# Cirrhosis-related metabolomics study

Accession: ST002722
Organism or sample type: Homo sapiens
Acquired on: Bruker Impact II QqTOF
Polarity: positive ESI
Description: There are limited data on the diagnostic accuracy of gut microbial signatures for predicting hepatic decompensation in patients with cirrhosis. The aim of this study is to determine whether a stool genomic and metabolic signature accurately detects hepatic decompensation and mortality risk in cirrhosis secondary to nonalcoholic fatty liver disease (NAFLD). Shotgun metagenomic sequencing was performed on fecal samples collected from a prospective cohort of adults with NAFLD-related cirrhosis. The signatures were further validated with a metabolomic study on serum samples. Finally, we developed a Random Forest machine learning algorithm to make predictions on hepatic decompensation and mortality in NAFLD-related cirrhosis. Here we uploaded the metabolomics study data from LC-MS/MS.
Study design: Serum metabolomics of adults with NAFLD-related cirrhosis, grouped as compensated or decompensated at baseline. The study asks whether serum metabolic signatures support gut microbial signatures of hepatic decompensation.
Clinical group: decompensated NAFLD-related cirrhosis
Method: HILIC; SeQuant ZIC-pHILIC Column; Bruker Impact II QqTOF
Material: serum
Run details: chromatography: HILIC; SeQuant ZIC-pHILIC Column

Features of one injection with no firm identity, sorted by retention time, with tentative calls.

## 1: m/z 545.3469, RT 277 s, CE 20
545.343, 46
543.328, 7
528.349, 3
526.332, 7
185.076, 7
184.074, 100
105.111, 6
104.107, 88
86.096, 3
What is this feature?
Ion formula probably C28H51NO7P+. What was isolated is the M+1 isotope of that ion.

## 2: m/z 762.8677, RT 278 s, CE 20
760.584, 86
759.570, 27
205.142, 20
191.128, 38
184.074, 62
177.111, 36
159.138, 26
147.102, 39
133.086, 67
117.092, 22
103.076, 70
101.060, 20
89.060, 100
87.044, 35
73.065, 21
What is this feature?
Small ions: 103.076 C5H11O2+, 89.060 C4H9O2+, 87.044 C4H7O2+. The spectrum may be mixed.

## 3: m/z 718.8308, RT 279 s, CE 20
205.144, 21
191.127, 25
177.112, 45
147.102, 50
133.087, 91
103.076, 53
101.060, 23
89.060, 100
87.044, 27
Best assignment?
Small ions: 89.060 C4H9O2+, 87.044 C4H7O2+. The spectrum may be mixed.
